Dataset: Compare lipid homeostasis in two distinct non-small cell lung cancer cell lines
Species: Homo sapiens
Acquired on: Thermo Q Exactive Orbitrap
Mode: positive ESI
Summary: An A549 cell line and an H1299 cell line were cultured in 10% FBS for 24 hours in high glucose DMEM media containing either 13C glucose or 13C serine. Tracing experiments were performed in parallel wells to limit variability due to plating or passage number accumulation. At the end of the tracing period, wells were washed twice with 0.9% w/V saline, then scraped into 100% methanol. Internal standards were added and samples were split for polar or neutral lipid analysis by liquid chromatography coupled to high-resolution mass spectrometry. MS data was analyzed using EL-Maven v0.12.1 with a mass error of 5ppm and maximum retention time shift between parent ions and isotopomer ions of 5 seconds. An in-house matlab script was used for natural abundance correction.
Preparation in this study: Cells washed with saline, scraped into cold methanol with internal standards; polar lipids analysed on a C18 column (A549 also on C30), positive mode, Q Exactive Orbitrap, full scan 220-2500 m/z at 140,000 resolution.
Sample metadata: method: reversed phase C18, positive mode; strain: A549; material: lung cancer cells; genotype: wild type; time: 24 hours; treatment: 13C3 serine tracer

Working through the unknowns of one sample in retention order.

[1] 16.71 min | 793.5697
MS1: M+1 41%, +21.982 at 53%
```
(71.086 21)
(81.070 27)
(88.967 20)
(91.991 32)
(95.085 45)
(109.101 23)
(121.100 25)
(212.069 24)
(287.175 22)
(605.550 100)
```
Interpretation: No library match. No confident formula. Small ions: 121.100 C9H13+, 109.101 C8H13+, 95.085 C7H11+, 81.070 C6H9+, 71.086 C5H11+.

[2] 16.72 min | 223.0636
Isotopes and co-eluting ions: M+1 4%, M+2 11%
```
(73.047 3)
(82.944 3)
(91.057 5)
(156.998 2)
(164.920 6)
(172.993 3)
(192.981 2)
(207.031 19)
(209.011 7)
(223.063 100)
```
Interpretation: Reads as siloxane background ion. (p = 0.95)

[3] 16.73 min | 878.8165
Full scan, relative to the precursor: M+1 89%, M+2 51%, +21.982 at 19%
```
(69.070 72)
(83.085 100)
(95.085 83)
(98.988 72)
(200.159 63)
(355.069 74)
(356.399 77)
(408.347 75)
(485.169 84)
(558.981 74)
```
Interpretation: Tentative composition C55H108NO6+. Some main peaks are unassigned, so the spectrum may be mixed.

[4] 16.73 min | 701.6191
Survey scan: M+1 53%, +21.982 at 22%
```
(105.070 19) (C8H9+)
(117.070 16) (C9H9+)
(131.085 15) (C10H11+)
(145.100 5) (C11H13+)
(201.163 4)
(355.298 16) (C25H39O+)
(367.299 5) (C26H39O+)
(384.325 100) (C26H42NO+)
(401.352 39) (C26H45N2O+)
(665.591 9)
```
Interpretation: Tentative composition C44H81N2O4+. Likely class: Fatty Acyls. (p = 0.67).
Structure candidates for C44H80N2O4 [M+H]+, most likely first: CCCCCCC(O)CCCCCCCCCCC(=O)NCc1cccc(CNC(=O)CCCCCCCCCCC(O)CCCCCC)c1, p=0.47; none of these, p=0.53

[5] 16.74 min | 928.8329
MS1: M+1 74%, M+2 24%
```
(83.085 47) (C6H11+)
(91.997 80)
(95.085 73) (C7H11+)
(142.962 48)
(239.237 47) (C16H31O+)
(291.029 56)
(485.223 59)
(577.513 100)
(629.549 72) (C41H73O4+)
(633.378 51)
```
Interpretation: Tentative composition C59H110NO6+. Likely class: Glycerolipids. (p = 0.76)

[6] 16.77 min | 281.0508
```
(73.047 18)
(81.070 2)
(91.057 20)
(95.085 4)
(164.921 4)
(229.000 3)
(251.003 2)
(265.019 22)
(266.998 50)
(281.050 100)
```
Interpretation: Reads as siloxane background ion. (p = 0.95)

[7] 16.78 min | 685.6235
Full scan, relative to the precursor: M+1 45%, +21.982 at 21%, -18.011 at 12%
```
(105.070 61) (C8H9+)
(117.070 10) (C9H9+)
(122.096 6) (C8H12N+)
(131.085 12) (C10H11+)
(355.298 8) (C25H39O+)
(367.298 6) (C26H39O+)
(384.325 55) (C26H42NO+)
(386.341 100) (C26H44NO+)
(401.352 19) (C26H45N2O+)
(403.366 14)
```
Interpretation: Tentative composition C44H81N2O3+. (p = 0.67).
Structure candidates for C44H80N2O3 [M+H]+, most likely first: CCCCCCCCCCCCCCCCCC(=O)NCc1cccc(CNC(=O)CCCCCCCCCCC(O)CCCCCC)c1, p=0.15; CCCCCCCCCCCCCCCCCC(=O)NCc1ccc(CNC(=O)CCCCCCCCCCC(O)CCCCCC)cc1 (in silico), p=0.04; none of these, p=0.81

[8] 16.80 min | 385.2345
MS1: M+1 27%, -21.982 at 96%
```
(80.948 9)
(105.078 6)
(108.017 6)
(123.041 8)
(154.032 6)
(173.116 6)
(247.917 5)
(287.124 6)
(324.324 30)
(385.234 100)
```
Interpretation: Tentative composition C22H34NaO4+. A better scan would help confirm this.

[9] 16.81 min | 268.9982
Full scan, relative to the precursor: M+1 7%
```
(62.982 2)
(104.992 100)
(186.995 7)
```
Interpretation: Likely salt cluster ion: C6H9O6Na4+. (p = 0.97)

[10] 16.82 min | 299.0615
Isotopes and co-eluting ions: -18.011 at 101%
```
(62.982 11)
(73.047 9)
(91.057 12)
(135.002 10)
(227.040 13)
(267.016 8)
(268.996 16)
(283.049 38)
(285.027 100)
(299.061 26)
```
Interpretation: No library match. No confident formula.

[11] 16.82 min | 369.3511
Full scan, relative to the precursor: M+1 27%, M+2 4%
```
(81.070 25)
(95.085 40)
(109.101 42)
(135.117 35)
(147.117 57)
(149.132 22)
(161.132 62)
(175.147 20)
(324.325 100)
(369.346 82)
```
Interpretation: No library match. No confident formula. Small ions: 161.132 C12H17+, 149.132 C11H17+, 147.117 C11H15+, 135.117 C10H15+, 109.101 C8H13+, 95.085 C7H11+, 81.070 C6H9+.

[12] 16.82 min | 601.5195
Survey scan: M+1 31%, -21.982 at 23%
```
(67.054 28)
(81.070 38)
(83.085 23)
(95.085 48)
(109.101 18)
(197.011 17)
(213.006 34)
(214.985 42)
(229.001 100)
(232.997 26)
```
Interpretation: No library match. No confident formula. Small ions: 109.101 C8H13+, 95.085 C7H11+, 83.085 C6H11+, 81.070 C6H9+, 67.054 C5H7+.

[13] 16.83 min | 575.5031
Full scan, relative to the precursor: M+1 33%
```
(67.054 53) (C5H7+)
(69.070 65) (C5H9+)
(81.070 88) (C6H9+)
(83.085 98) (C6H11+)
(95.085 100) (C7H11+)
(97.101 67) (C7H13+)
(109.101 48) (C8H13+)
(121.101 53) (C9H13+)
(135.116 43) (C10H15+)
(575.502 50) (C37H67O4+ (precursor))
```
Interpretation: Likely formula C37H68O5 ([M+H-H2O]+, ion C37H67O4+). (p = 0.72)

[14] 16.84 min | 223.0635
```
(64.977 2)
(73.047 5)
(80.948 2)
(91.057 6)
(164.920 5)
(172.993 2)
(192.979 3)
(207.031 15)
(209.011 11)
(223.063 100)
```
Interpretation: Reads as siloxane background ion. (p = 0.95)

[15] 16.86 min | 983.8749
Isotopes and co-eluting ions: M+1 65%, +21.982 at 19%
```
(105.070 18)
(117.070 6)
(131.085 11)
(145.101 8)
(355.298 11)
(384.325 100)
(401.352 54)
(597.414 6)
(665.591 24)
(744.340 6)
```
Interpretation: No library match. No confident formula. Small ions: 145.101 C11H13+, 131.085 C10H11+, 117.070 C9H9+, 105.070 C8H9+.

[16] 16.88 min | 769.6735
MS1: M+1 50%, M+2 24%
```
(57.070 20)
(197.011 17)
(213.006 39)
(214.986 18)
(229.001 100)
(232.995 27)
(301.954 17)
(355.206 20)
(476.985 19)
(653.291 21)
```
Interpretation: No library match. No confident formula. Small ions: 57.070 C4H9+.

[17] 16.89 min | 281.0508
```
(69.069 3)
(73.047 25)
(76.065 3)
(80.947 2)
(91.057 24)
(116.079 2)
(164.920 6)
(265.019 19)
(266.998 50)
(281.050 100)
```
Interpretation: Reads as siloxane background ion. (p = 0.95)

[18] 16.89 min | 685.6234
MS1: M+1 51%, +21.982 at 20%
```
(105.070 52) (C8H9+)
(117.070 10) (C9H9+)
(122.096 6) (C8H12N+)
(131.085 11) (C10H11+)
(171.014 6)
(355.298 7) (C25H39O+)
(384.325 50) (C26H42NO+)
(386.340 100) (C26H44NO+)
(401.351 12) (C26H45N2O+)
(403.368 12) (C26H47N2O+)
```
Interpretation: Likely formula C44H80N2O3 ([M+H]+, ion C44H81N2O3+). Likely class: Fatty Acyls. (p = 0.82).
Structure candidates for C44H80N2O3 [M+H]+, most likely first: CCCCCCCCCCCCCCCCCC(=O)NCc1cccc(CNC(=O)CCCCCCCCCCC(O)CCCCCC)c1, p=0.30; none of these, p=0.70

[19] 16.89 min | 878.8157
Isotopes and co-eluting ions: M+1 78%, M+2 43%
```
(69.070 33) (C5H9+)
(71.085 50) (C5H11+)
(81.070 61) (C6H9+)
(85.101 42) (C6H13+)
(95.086 56) (C7H11+)
(109.101 36) (C8H13+)
(551.497 30)
(577.516 62) (C37H69O4+)
(579.524 42)
(605.547 100) (C39H73O4+)
```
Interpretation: Likely formula C55H104O6 ([M+NH4]+, ion C55H108NO6+). Likely class: Glycerolipids. (p = 0.96)

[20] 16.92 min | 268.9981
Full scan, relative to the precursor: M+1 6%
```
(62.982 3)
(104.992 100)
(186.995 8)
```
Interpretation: Likely salt cluster ion: C6H9O6Na4+. (p = 0.97)

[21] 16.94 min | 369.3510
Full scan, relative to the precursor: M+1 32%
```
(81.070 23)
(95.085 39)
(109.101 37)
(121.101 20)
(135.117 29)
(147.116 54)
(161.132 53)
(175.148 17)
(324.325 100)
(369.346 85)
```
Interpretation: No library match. No confident formula. Small ions: 161.132 C12H17+, 147.116 C11H15+, 121.101 C9H13+, 109.101 C8H13+, 95.085 C7H11+, 81.070 C6H9+.

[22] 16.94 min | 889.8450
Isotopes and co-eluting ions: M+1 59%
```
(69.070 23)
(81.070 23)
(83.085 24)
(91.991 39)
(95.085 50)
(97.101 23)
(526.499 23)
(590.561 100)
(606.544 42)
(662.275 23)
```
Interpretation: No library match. No confident formula. Small ions: 97.101 C7H13+, 95.085 C7H11+, 83.085 C6H11+, 81.070 C6H9+, 69.070 C5H9+.

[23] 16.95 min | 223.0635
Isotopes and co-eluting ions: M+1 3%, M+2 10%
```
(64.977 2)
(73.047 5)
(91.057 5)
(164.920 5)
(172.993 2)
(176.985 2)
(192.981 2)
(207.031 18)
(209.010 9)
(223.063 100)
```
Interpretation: Reads as siloxane background ion. (p = 0.95)

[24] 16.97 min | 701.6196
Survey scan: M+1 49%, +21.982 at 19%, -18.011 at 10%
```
(105.070 19) (C8H9+)
(117.069 14) (C9H9+)
(122.096 4)
(131.085 14) (C10H11+)
(145.101 6) (C11H13+)
(355.299 11) (C25H39O+)
(367.297 4)
(384.325 100) (C26H42NO+)
(401.352 40) (C26H45N2O+)
(665.598 4)
```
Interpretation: Tentative composition C44H81N2O4+. Likely class: Fatty Acyls. (p = 0.67).
Structure candidates for C44H80N2O4 [M+H]+, most likely first: CCCCCCC(O)CCCCCCCCCCC(=O)NCc1cccc(CNC(=O)CCCCCCCCCCC(O)CCCCCC)c1, p=0.47; none of these, p=0.53

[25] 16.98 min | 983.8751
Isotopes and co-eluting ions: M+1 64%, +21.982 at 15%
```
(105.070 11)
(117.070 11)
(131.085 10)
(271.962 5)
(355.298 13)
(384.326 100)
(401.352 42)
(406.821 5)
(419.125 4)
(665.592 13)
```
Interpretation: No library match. No confident formula. Small ions: 131.085 C10H11+, 117.070 C9H9+, 105.070 C8H9+.

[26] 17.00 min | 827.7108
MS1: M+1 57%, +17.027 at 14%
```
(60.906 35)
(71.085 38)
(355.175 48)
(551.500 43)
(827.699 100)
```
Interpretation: Composition C51H96NaO6+; not identified further. Another ion of the same compound would help confirm this.

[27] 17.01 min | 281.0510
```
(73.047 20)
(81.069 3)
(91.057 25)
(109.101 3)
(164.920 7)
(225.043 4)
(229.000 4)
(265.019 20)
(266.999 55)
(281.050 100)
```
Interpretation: Reads as siloxane background ion. (p = 0.95)

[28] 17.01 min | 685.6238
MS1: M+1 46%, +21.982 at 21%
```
(105.070 54) (C8H9+)
(109.101 5) (C8H13+)
(117.070 11) (C9H9+)
(122.096 7) (C8H12N+)
(131.085 14) (C10H11+)
(355.300 7) (C25H39O+)
(384.326 55) (C26H42NO+)
(386.341 100) (C26H44NO+)
(401.352 18) (C26H45N2O+)
(403.366 18) (C26H47N2O+)
```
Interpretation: Tentative composition C44H81N2O3+. (p = 0.67).
Structure candidates for C44H80N2O3 [M+H]+, most likely first: CCCCCCCCCCCCCCCCCC(=O)NCc1cccc(CNC(=O)CCCCCCCCCCC(O)CCCCCC)c1, p=0.15; CCCCCCCCCCCCCCCCCC(=O)NCc1ccc(CNC(=O)CCCCCCCCCCC(O)CCCCCC)cc1 (in silico), p=0.04; none of these, p=0.81

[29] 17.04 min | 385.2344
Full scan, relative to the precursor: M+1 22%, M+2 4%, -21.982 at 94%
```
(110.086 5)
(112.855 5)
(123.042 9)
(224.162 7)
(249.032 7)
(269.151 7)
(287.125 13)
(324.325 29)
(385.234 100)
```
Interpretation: Tentative composition C22H34NaO4+.

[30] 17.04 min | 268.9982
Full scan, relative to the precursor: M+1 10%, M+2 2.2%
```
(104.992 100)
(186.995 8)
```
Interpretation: Likely salt cluster ion: C6H9O6Na4+. (p = 0.97)

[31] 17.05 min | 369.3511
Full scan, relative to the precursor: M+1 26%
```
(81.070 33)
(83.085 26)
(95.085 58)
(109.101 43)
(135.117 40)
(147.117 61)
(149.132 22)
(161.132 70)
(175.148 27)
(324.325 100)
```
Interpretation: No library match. No confident formula. Small ions: 161.132 C12H17+, 149.132 C11H17+, 147.117 C11H15+, 135.117 C10H15+, 109.101 C8H13+, 95.085 C7H11+, 83.085 C6H11+, 81.070 C6H9+.

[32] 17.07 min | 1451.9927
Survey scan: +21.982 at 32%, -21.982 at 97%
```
(215.170 8)
(236.038 7)
(256.958 17) (C3H8NaO8P2+)
(274.968 100) (C3H10NaO9P2+)
(575.500 48)
(603.533 42)
(740.181 9)
(868.688 8)
(1136.118 9)
```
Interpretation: Likely formula C79H146O17P2 ([M+Na]+, ion C79H146NaO17P2+). Likely class: Glycerophospholipids. (p = 0.75)

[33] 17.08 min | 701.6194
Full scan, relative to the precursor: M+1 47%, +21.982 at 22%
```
(105.070 23) (C8H9+)
(117.070 14) (C9H9+)
(131.085 19) (C10H11+)
(145.101 8) (C11H13+)
(173.133 4) (C13H17+)
(355.298 12) (C25H39O+)
(367.299 5) (C26H39O+)
(384.325 100) (C26H42NO+)
(401.352 41) (C26H45N2O+)
(665.592 9)
```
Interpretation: Tentative composition C44H81N2O4+. Likely class: Fatty Acyls. (p = 0.67).
Structure candidates for C44H80N2O4 [M+H]+, most likely first: CCCCCCC(O)CCCCCCCCCCC(=O)NCc1cccc(CNC(=O)CCCCCCCCCCC(O)CCCCCC)c1, p=0.47; none of these, p=0.53

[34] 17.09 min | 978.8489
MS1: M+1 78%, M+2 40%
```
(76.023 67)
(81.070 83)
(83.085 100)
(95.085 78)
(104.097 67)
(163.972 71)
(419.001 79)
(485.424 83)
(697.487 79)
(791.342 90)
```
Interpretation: Tentative composition C63H112NO6+. Some main peaks are unassigned, so the spectrum may be mixed.
